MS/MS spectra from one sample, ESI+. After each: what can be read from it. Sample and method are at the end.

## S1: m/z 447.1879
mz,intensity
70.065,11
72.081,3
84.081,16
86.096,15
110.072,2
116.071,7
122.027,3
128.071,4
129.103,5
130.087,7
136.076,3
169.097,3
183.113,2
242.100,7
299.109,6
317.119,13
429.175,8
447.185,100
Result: Small ions: 136.076 C8H10NO+, 129.103 C6H13N2O+, 116.071 C5H10NO2+, 86.096 C5H12N+, 84.081 C5H10N+, 72.081 C4H10N+, 70.065 C4H8N+. Possible markers: 136.076 (tyrosine immonium), 84.081 (lysine or pipecolate immonium), 70.065 (proline immonium). It comes off at 0.6 min.

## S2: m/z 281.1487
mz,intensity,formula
70.065,12,C4H8N+
72.081,100,C4H10N+
84.081,28,C5H10N+
86.097,14,C5H12N+
116.071,9,C5H10NO2+
120.081,16,C8H10N+
122.071,15,
123.079,47,
130.086,6,C6H12NO2+
132.066,10,C5H10NO3+
136.076,20,C8H10NO+
165.055,8,C9H9O3+
165.077,7,
169.058,7,
182.081,16,C9H12NO3+ (C5H9NO lost)
195.113,31,C10H15N2O2+ (C4H6O2 lost)
234.114,11,
281.150,32,precursor
Result: Tentatively Val-Tyr, CC(C)C(N)C(=O)NC(Cc1ccc(O)cc1)C(=O)O or a related isomer (C14H20N2O4, [M+H]+). Likely class: Carboxylic acids and derivatives. It comes off at 0.6 min.
Possible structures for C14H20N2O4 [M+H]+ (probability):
70% Val-Tyr, CC(C)C(N)C(=O)NC(Cc1ccc(O)cc1)C(=O)O
30% none of these

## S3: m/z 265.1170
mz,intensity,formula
70.065,29,C4H8N+
72.081,21,C4H10N+
84.081,52,C5H10N+
86.097,31,C5H12N+
90.055,46,C3H8NO2+
116.071,12,C5H10NO2+
122.071,100,
129.102,12,C6H13N2O+
132.066,12,C5H10NO3+
144.048,29,
184.097,12,C9H14NO3+ (C4H3NO lost)
202.050,13,C11H8NO3+ (C2H9NO lost)
202.107,22,
219.029,16,
220.061,12,C11H10NO4+ (C2H7N lost)
220.118,72,
248.139,12,
265.118,59,precursor
Result: Tentative composition C13H17N2O4+. This scan alone may not settle the call. It comes off at 0.6 min.

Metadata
Organism: Mus musculus
Instrument: Q Exactive
Study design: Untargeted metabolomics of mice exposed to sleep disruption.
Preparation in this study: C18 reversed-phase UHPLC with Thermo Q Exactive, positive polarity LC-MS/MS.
Run details: treatment: sleep disruption (group not specified); method: C18 reversed-phase UHPLC, positive mode, Q Exactive; strain: C57BL/6N
Title: ONR MouseStudy
